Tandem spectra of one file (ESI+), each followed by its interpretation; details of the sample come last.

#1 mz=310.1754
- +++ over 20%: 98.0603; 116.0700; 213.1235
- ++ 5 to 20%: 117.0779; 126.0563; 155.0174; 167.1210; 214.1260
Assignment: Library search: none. Candidate ion formulas, none certain: C15H24N3O4+ 0.67. If right, neutral C15H23N3O4, [M+H]+. Assuming C15H24N3O4+: peaks explained: 213.1235 C10H17N2O3+, 116.0700 C5H10NO2+, 98.0603 C5H8NO+. RT 0.3 min.

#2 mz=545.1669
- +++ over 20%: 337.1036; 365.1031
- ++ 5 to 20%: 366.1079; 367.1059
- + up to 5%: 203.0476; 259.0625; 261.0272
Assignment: Best ion formula, uncertain: C18H34NaO17+. Another ion of the same compound would help confirm this. RT 0.3 min.
Peak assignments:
365.1031 = C12H22NaO11+

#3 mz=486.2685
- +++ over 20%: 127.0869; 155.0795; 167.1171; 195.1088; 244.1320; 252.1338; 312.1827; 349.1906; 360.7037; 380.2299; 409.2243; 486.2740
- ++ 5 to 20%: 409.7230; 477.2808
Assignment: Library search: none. No confident formula. Small ions: 127.0869 C6H11N2O+. RT 2.8 min.

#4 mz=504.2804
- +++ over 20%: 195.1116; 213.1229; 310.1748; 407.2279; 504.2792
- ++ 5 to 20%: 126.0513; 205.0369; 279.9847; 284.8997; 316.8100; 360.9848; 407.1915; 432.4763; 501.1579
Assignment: Best ion formula, uncertain: C25H38N5O6+. RT 2.8 min.
Peak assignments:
195.1116 = C10H15N2O2+
213.1229 = C10H17N2O3+
310.1748 = C15H24N3O4+
407.1915 = C19H27N4O6+ (C6H11N lost)
407.2279 = C20H31N4O5+ (C5H7NO lost)
504.2792 = C25H38N5O6+ (precursor)
Candidates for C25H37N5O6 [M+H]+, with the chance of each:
O=C(O)C1CCCN1C(=O)C1CCCN1C(=O)C1CCCN1C(=O)C1CCCN1C(=O)C1CCCN1 20%
other 80%

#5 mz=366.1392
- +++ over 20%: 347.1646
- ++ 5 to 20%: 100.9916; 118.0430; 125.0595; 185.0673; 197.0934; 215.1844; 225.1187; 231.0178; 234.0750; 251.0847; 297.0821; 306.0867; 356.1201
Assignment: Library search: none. No confident formula. Small ions: 125.0595 C7H9O2+. RT 3.0 min.

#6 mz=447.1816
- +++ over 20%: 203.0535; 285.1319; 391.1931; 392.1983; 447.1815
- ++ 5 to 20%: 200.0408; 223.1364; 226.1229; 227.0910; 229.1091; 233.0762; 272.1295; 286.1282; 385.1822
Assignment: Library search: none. No confident formula. RT 3.3 min.

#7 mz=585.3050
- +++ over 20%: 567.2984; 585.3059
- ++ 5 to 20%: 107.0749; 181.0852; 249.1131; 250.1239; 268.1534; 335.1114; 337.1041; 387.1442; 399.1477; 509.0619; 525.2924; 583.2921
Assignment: Best ion formula, uncertain: C34H41N4O5+. This scan alone may not settle the call. RT 3.4 min.
Peak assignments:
181.0852 = C10H13O3+
249.1131 = C15H13N4+
268.1534 = C14H22NO4+
335.1114 = C18H15N4O3+
337.1041 = C18H15N3O4+•
387.1442 = C22H19N4O3+
585.3059 = C34H41N4O5+ (precursor)
Candidates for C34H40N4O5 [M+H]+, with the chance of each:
CCc1c2[nH]c(c1C)C=C1NC(=Cc3[nH]c(c(C)c3CCC(=O)O)C=c3[nH]c(c(C)c3CC)=C2)C2(CCC(=O)O2)C1(C)O 9%
CCc1c2[nH]c(c1C)C=c1[nH]c(c(C)c1CC)=Cc1[nH]c(c(CCC(=O)O)c1C)C=C1NC(=C2)C(C)(O)C12CCC(=O)O2 7%
C=Cc1c(C)c2[nH]c1=Cc1[nH]c(c(CC)c1C)CC1NC(=Cc3[nH]c(c(C)c3CCC(=O)O)C=2)C2(CCC(=O)O2)C1(C)O 3%
CCc1c2[nH]c(c1C)C=c1[nH]c(c(CCC(=O)O)c1C)=Cc1[nH]c(c(C)c1CCC(=O)O)C=C1NC(=C2)C(C)(CC)C1=O 3%
other 78%

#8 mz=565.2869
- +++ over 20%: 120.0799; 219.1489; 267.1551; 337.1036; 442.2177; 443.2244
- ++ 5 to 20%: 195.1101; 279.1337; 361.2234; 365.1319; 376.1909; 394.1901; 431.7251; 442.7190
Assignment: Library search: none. No confident formula. Small ions: 120.0799 C8H10N+. RT 3.7 min.

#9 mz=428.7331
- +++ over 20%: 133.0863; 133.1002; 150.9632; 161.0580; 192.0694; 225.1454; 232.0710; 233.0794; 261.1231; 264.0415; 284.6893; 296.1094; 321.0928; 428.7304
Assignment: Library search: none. No confident formula. Small ions: 133.1002 C10H13+, 133.0863 C6H13O3+. RT 3.9 min.

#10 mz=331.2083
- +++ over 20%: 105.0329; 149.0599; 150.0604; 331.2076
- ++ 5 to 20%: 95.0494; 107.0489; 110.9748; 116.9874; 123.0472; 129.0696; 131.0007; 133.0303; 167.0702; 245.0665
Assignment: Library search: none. No confident formula. Small ions: 129.0696 C10H9+, 107.0489 C7H7O+, 95.0494 C6H7O+. RT 3.9 min.

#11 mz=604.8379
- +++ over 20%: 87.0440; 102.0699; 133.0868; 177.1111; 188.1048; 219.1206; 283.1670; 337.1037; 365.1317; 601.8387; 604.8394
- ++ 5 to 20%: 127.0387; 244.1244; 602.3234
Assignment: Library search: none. No confident formula. Small ions: 127.0387 C6H7O3+, 87.0440 C4H7O2+. RT 4.2 min.

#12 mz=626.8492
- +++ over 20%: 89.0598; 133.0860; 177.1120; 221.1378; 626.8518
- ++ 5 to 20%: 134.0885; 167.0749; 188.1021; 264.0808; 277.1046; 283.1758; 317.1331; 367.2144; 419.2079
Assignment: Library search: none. No confident formula. Small ions: 133.0860 C6H13O3+, 89.0598 C4H9O2+. RT 4.2 min.

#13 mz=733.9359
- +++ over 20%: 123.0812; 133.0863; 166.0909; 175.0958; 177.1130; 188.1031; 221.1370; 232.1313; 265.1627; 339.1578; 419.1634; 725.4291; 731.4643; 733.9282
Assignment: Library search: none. No confident formula. Small ions: 133.0863 C6H13O3+. RT 4.3 min.

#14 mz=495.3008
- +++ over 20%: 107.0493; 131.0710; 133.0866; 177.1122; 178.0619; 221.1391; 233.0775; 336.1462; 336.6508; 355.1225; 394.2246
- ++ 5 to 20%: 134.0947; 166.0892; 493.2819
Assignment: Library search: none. No confident formula. Small ions: 107.0493 C7H7O+. RT 4.3 min.

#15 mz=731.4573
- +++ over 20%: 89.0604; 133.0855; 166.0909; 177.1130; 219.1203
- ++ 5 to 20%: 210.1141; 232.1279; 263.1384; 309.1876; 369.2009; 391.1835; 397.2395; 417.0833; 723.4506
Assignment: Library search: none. No confident formula. Small ions: 133.0855 C6H13O3+. RT 4.3 min.

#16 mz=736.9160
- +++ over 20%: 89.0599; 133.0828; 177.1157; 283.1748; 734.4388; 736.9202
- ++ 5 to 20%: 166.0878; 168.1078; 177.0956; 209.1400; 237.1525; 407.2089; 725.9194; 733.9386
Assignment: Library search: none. No confident formula. Small ions: 89.0599 C4H9O2+. RT 4.3 min.

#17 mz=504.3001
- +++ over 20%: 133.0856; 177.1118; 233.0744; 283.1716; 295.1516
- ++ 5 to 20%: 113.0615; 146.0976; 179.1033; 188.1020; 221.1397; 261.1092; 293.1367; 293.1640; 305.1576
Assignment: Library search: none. No confident formula. Small ions: 133.0856 C6H13O3+. RT 4.4 min.

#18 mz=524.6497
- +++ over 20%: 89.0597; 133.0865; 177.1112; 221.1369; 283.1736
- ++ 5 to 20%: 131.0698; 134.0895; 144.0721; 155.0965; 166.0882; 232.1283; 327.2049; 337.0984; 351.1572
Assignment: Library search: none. No confident formula. Small ions: 89.0597 C4H9O2+. RT 4.4 min.

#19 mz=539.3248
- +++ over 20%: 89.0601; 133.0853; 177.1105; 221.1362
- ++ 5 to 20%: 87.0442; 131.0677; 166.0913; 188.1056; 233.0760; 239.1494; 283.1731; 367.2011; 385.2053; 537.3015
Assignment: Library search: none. No confident formula. Small ions: 89.0601 C4H9O2+, 87.0442 C4H7O2+. RT 4.4 min.

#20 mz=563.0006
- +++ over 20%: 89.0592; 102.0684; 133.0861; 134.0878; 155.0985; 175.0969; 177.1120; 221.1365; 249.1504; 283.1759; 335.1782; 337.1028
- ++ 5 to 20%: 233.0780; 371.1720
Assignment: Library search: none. No confident formula. Small ions: 133.0861 C6H13O3+, 89.0592 C4H9O2+. RT 4.5 min.

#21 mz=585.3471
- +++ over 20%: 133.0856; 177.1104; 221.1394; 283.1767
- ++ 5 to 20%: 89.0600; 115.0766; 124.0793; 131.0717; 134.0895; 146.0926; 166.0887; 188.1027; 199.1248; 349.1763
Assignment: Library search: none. No confident formula. Small ions: 133.0856 C6H13O3+, 89.0600 C4H9O2+. RT 4.5 min.

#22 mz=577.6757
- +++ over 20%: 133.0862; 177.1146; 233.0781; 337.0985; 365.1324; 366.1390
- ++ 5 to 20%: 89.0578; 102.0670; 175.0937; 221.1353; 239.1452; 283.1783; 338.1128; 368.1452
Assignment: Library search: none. No confident formula. Small ions: 133.0862 C6H13O3+. RT 4.5 min.

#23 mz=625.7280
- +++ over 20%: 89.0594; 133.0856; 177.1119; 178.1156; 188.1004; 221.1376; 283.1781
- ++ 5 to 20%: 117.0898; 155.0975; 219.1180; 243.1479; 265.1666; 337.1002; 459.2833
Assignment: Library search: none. No confident formula. Small ions: 133.0856 C6H13O3+, 89.0594 C4H9O2+. RT 4.5 min.

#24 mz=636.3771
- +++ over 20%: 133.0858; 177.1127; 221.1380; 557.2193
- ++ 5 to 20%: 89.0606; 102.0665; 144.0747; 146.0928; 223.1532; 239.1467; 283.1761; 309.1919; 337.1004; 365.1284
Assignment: Best ion formula, uncertain: C27H58NO15+. The call may need more than this one scan. RT 4.5 min.
Peak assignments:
133.0858 = C6H13O3+
221.1380 = C10H21O5+
223.1532 = C10H23O5+
283.1761 = C15H25NO4+•
365.1284 = C11H25O13+
Candidates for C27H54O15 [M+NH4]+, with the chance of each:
O=C(O)CCOCCOCCOCCOCCOCCOCCOCCOCCOCCOCCOCCOCCO 7%
COC(=O)COCCOCCOCCOCCOCCOCCOCCOCCOCCOCCOCCOCCO 7%
other 86%

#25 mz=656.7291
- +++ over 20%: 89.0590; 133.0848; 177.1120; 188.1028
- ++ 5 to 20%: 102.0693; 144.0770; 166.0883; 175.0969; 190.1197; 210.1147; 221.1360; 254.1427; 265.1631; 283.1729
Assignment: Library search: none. No confident formula. Small ions: 89.0590 C4H9O2+. RT 4.5 min.

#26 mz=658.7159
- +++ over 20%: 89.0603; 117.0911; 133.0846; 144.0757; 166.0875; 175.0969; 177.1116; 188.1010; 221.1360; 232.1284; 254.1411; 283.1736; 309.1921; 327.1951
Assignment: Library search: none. No confident formula. Small ions: 144.0757 C5H10N3O2+, 117.0911 C6H13O2+, 89.0603 C4H9O2+. RT 4.5 min.

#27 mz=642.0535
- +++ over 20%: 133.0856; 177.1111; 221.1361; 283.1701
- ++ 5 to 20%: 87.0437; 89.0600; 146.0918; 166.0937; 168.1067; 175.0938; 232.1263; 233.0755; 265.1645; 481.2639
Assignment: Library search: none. No confident formula. Small ions: 146.0918 C5H12N3O2+, 133.0856 C6H13O3+, 89.0600 C4H9O2+, 87.0437 C4H7O2+. RT 4.5 min.

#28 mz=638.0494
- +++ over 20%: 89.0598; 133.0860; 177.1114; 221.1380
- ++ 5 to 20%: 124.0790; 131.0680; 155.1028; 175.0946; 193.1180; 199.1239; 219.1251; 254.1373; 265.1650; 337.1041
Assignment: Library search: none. No confident formula. Small ions: 133.0860 C6H13O3+, 89.0598 C4H9O2+. RT 4.5 min.

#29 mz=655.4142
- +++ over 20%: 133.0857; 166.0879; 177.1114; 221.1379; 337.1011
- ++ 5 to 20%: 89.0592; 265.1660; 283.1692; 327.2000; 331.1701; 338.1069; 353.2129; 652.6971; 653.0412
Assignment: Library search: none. No confident formula. Small ions: 133.0857 C6H13O3+, 89.0592 C4H9O2+. RT 4.5 min.

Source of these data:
Organism: Homo sapiens
MS platform: maXis
Study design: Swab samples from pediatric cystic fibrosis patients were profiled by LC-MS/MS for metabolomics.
Clinical group: pediatric cystic fibrosis
Method: maXis LC-MS/MS
Study: Pediatric CF samples
Accession: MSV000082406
